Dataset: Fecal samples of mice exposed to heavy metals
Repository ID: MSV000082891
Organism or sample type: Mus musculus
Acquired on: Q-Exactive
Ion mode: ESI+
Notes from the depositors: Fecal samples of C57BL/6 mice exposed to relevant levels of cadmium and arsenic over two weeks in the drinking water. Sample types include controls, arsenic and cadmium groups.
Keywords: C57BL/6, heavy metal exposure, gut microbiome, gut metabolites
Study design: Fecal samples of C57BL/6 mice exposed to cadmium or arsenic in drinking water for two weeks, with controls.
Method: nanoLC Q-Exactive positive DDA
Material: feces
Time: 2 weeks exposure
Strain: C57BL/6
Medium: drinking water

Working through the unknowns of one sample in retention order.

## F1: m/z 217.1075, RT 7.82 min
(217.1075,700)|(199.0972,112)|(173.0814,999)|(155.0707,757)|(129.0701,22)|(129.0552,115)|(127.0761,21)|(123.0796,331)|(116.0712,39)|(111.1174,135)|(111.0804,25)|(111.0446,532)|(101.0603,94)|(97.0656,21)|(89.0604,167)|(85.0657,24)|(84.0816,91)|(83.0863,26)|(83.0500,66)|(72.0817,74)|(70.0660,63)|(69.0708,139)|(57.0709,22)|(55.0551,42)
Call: Tentatively Lactone G (AA-DEG), O=C1CCCCC(=O)OCCOCCO1 (C10H16O5, [M+H]+). (p = 0.60).
Structure candidates for C10H16O5 [M+H]+, most likely first: Lactone G (AA-DEG), O=C1CCCCC(=O)OCCOCCO1 0.60; something else 0.40
Fragment ions: 55.0551: C4H7+; 69.0708: C5H9+; 83.0500: C5H7O+; 89.0604: C4H9O2+; 101.0603: C5H9O2+; 111.0446: C6H7O2+; 111.1174: C8H15+; 129.0552: C6H9O3+ loss of C4H8O2; 155.0707: C8H11O3+ loss of C2H6O2; 173.0814: C8H13O4+ loss of C2H4O; 199.0972: C10H15O4+ loss of H2O; 217.1075: C10H17O5+ precursor

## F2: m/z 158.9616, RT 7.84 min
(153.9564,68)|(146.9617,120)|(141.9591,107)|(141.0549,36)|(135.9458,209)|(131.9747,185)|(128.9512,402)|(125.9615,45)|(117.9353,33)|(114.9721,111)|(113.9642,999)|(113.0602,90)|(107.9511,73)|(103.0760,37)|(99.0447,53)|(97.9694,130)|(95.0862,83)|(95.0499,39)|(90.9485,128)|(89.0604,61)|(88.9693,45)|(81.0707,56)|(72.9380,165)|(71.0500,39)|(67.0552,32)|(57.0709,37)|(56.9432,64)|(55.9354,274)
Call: Likely inorganic or metal-containing ion. (p = 0.80)

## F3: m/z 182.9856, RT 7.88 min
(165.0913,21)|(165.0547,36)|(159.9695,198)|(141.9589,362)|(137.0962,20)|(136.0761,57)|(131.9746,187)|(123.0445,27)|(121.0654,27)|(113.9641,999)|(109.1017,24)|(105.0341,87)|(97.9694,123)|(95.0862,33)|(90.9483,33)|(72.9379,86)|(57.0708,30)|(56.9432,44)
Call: Likely inorganic or metal-containing ion. (p = 0.80)

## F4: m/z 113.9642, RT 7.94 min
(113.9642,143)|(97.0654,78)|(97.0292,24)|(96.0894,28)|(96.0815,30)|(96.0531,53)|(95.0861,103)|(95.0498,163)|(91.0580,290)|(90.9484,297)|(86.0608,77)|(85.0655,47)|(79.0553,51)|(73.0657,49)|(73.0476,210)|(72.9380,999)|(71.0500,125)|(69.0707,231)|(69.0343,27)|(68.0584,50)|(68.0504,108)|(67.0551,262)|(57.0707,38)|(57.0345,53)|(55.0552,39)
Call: Likely iron adduct ion: FeC2H4NO+. A better scan would help confirm this. (p = 0.95)

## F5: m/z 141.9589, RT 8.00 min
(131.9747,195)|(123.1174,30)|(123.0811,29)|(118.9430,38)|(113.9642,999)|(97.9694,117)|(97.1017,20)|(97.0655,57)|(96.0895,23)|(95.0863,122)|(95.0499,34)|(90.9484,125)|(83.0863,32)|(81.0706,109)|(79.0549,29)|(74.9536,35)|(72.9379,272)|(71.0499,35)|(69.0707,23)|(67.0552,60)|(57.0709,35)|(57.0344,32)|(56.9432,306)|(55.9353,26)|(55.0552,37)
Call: Likely iron adduct ion: FeC3H4NO2+. (p = 0.97)

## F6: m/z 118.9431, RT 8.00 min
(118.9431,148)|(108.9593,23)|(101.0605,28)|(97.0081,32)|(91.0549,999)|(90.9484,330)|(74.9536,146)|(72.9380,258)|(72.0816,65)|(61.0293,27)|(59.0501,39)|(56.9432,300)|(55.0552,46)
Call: Likely iron adduct ion: FeCH3O3+. (p = 0.97)

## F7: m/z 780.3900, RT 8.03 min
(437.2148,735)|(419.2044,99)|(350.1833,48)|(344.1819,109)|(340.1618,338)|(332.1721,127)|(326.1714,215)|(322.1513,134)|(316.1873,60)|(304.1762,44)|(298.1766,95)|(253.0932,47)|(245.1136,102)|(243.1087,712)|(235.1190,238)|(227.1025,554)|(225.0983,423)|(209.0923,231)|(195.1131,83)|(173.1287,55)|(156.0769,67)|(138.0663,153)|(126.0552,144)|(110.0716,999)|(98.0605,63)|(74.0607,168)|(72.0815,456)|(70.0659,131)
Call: Best ion formula, uncertain: C34H54N9O12+. (p = 0.69).
Structure candidates for C34H53N9O12 [M+H]+, most likely first: CC(=O)NC(C(=O)NC(C(=O)NC(C(=O)N1CCCC1C(=O)N1CCCC1C(=O)NC(Cc1cnc[nH]1)C(=O)NC(CO)C(=O)O)C(C)C)C(C)O)C(C)O (in silico) 0.16; something else 0.84
Fragment ions: 70.0659: C4H8N+; 72.0815: C4H10N+; 74.0607: C3H8NO+; 98.0605: C5H8NO+; 110.0716: C5H8N3+; 126.0552: C6H8NO2+; 138.0663: C6H8N3O+; 156.0769: C6H10N3O2+; 173.1287: C8H17N2O2+; 195.1131: C10H15N2O2+; 209.0923: C10H13N2O3+; 298.1766: C14H24N3O4+; 304.1762: C14H26NO6+; 316.1873: C14H26N3O5+

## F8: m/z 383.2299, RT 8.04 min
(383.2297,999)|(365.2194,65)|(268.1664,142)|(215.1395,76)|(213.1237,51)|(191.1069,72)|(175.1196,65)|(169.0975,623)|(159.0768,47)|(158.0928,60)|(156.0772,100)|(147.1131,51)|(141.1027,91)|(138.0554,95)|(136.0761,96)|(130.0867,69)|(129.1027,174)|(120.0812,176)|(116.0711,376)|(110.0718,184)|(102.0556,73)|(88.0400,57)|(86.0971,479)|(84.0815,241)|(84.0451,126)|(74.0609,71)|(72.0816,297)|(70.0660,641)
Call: Likely formula C18H30N4O5 ([M+H]+, ion C18H31N4O5+). (p = 0.78).
Fragment ions: 70.0660: C4H8N+; 72.0816: C4H10N+; 74.0609: C3H8NO+; 84.0451: C4H6NO+; 84.0815: C5H10N+; 86.0971: C5H12N+; 88.0400: C3H6NO2+; 102.0556: C4H8NO2+; 110.0718: C5H8N3+; 116.0711: C5H10NO2+; 120.0812: C8H10N+; 129.1027: C6H13N2O+; 130.0867: C6H12NO2+; 136.0761: C8H10NO+; 138.0554: C7H8NO2+; 141.1027: C7H13N2O+; 147.1131: C6H15N2O2+; 156.0772: C6H10N3O2+; 158.0928: C6H12N3O2+; 159.0768: C6H11N2O3+; 169.0975: C8H13N2O2+; 175.1196: C6H15N4O2+; 191.1069: C12H15O2+; 213.1237: C10H17N2O3+; 215.1395: C10H19N2O3+; 268.1664: C13H22N3O3+; 365.2194: C18H29N4O4+ loss of H2O; 383.2297: C18H31N4O5+ precursor

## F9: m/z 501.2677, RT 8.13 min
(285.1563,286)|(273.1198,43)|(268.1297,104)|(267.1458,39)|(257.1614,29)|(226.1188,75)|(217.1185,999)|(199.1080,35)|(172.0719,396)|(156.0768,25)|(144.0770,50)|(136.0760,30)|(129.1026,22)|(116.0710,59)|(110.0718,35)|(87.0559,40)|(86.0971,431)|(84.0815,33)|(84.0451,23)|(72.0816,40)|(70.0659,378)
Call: By mass alone: 172.0719 C6H10N3O3+, 144.0770 C5H10N3O2+, 116.0710 C5H10NO2+, 86.0971 C5H12N+, 70.0659 C4H8N+. Commonly read as 86.0971 (leucine or isoleucine immonium), 70.0659 (proline immonium), though other structures fit.

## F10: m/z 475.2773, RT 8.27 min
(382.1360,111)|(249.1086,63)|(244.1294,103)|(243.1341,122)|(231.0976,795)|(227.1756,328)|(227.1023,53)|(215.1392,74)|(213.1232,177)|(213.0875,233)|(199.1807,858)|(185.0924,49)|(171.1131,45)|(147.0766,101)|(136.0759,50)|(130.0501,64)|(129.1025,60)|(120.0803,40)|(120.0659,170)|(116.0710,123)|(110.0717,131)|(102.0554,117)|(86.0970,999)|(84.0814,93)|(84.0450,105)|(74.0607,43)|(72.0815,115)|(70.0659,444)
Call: Tentatively CCC(C)C(N)C(=O)NC(CC(C)C)C(=O)NC(C(=O)NC(CCC(=O)O)C(=O)O)C(C)O or a related isomer (C21H38N4O8, [M+H]+). (p = 0.51).
Fragment ions: 70.0659: C4H8N+; 72.0815: C4H10N+; 74.0607: C3H8NO+; 84.0450: C4H6NO+; 84.0814: C5H10N+; 86.0970: C5H12N+; 102.0554: C4H8NO2+; 110.0717: C5H8N3+; 116.0710: C5H10NO2+; 120.0659: C4H10NO3+; 129.1025: C6H13N2O+; 130.0501: C5H8NO3+; 136.0759: C8H10NO+; 147.0766: C5H11N2O3+; 171.1131: C8H15N2O2+; 185.0924: C8H13N2O3+; 199.1807: C11H23N2O+; 213.0875: C9H13N2O4+; 215.1392: C10H19N2O3+; 227.1756: C12H23N2O2+; 231.0976: C9H15N2O5+; 243.1341: C11H19N2O4+; 244.1294: C10H18N3O4+; 249.1086: C9H17N2O6+

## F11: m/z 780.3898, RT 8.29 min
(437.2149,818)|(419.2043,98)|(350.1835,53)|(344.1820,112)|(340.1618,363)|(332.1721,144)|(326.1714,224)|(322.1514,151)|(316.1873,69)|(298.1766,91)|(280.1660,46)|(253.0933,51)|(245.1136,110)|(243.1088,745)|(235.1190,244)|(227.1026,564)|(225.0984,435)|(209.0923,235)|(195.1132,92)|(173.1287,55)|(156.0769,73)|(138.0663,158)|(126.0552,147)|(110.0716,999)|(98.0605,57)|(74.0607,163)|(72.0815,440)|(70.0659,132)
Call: Best ion formula, uncertain: C34H54N9O12+. (p = 0.69).
Structure candidates for C34H53N9O12 [M+H]+, most likely first: CC(=O)NC(C(=O)NC(C(=O)NC(C(=O)N1CCCC1C(=O)N1CCCC1C(=O)NC(Cc1cnc[nH]1)C(=O)NC(CO)C(=O)O)C(C)C)C(C)O)C(C)O (in silico) 0.16; something else 0.84
Fragment ions: 70.0659: C4H8N+; 72.0815: C4H10N+; 74.0607: C3H8NO+; 98.0605: C5H8NO+; 110.0716: C5H8N3+; 126.0552: C6H8NO2+; 138.0663: C6H8N3O+; 156.0769: C6H10N3O2+; 173.1287: C8H17N2O2+; 195.1132: C10H15N2O2+; 209.0923: C10H13N2O3+; 280.1660: C14H22N3O3+; 298.1766: C14H24N3O4+; 316.1873: C14H26N3O5+

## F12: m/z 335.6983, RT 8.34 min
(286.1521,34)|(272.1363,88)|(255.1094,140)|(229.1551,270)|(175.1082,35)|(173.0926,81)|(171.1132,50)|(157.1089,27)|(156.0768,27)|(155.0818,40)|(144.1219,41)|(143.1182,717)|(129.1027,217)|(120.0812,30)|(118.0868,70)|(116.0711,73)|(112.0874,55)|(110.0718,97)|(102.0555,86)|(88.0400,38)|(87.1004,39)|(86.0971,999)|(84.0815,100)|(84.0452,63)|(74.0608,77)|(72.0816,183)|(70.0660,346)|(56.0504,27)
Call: By mass alone: 118.0868 C5H12NO2+, 116.0711 C5H10NO2+, 112.0874 C5H10N3+, 102.0555 C4H8NO2+, 86.0971 C5H12N+, 84.0815 C5H10N+, 84.0452 C4H6NO+, 74.0608 C3H8NO+, 72.0816 C4H10N+, 70.0660 C4H8N+. Commonly read as 86.0971 (leucine or isoleucine immonium), 70.0660 (proline immonium), though other structures fit.

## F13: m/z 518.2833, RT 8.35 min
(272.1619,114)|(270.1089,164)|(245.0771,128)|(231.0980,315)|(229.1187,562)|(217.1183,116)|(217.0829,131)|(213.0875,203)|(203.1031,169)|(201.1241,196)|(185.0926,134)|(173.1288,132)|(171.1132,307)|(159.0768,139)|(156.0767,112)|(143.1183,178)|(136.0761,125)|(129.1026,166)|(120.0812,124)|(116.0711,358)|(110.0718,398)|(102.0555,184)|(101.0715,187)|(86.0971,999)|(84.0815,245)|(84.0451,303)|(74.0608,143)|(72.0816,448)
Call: Likely formula C22H39N5O9 ([M+H]+, ion C22H40N5O9+). A better scan would help confirm this. (p = 0.85).
Fragment ions: 72.0816: C4H10N+; 74.0608: C3H8NO+; 84.0451: C4H6NO+; 84.0815: C5H10N+; 86.0971: C5H12N+; 101.0715: C4H9N2O+; 102.0555: C4H8NO2+; 110.0718: C5H8N3+; 116.0711: C5H10NO2+; 120.0812: C8H10N+; 129.1026: C6H13N2O+; 136.0761: C8H10NO+; 143.1183: C7H15N2O+; 156.0767: C6H10N3O2+; 159.0768: C6H11N2O3+; 171.1132: C8H15N2O2+; 173.1288: C8H17N2O2+; 185.0926: C8H13N2O3+; 201.1241: C9H17N2O3+; 203.1031: C8H15N2O4+; 213.0875: C9H13N2O4+; 217.0829: C8H13N2O5+; 229.1187: C10H17N2O4+; 231.0980: C9H15N2O5+; 245.0771: C9H13N2O6+; 270.1089: C11H16N3O5+; 272.1619: C12H22N3O4+

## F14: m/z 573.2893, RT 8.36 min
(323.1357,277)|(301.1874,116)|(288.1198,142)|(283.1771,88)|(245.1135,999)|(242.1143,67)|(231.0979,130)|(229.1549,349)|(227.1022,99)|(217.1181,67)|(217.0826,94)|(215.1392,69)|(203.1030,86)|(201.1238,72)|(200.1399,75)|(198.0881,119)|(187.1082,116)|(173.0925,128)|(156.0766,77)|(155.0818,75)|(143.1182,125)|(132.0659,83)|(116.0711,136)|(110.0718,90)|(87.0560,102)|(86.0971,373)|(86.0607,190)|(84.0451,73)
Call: Best ion formula, uncertain: C24H41N6O10+. Another ion of the same compound would help confirm this. (p = 0.67).
Fragment ions: 84.0451: C4H6NO+; 86.0607: C4H8NO+; 86.0971: C5H12N+; 87.0560: C3H7N2O+; 110.0718: C5H8N3+; 116.0711: C5H10NO2+; 132.0659: C5H10NO3+; 143.1182: C7H15N2O+; 155.0818: C7H11N2O2+; 156.0766: C6H10N3O2+; 173.0925: C7H13N2O3+; 187.1082: C8H15N2O3+; 198.0881: C8H12N3O3+; 200.1399: C9H18N3O2+; 201.1238: C9H17N2O3+; 203.1030: C8H15N2O4+; 215.1392: C10H19N2O3+; 217.0826: C8H13N2O5+; 229.1549: C11H21N2O3+; 231.0979: C9H15N2O5+; 242.1143: C10H16N3O4+; 245.1135: C10H17N2O5+; 288.1198: C11H18N3O6+; 301.1874: C13H25N4O4+

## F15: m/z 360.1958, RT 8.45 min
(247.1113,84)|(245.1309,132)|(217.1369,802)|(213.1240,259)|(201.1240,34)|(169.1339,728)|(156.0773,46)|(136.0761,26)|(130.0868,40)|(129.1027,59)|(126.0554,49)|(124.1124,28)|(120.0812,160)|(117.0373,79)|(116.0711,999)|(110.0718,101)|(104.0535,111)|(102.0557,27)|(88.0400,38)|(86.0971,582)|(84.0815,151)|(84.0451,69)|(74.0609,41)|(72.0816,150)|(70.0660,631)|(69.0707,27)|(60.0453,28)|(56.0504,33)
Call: Best ion formula, uncertain: C16H30N3O4S+. The call may need more than this one scan. (p = 0.59).
Structure candidates for C16H29N3O4S [M+H]+, most likely first: Met-Ile-Pro, CCC(C)C(NC(=O)C(N)CCSC)C(=O)N1CCCC1C(=O)O 0.12; something else 0.88
Fragment ions: 70.0660: C4H8N+; 72.0816: C4H10N+; 74.0609: C3H8NO+; 84.0451: C4H6NO+; 84.0815: C5H10N+; 86.0971: C5H12N+; 104.0535: C4H10NS+; 110.0718: C5H8N3+; 116.0711: C5H10NO2+; 117.0373: C5H9OS+; 120.0812: C8H10N+; 126.0554: C6H8NO2+; 129.1027: C6H13N2O+; 130.0868: C6H12NO2+; 156.0773: C6H10N3O2+; 169.1339: C9H17N2O+; 213.1240: C10H17N2O3+; 217.1369: C10H21N2OS+; 245.1309: C14H17N2O2+; 247.1113: C10H19N2O3S+
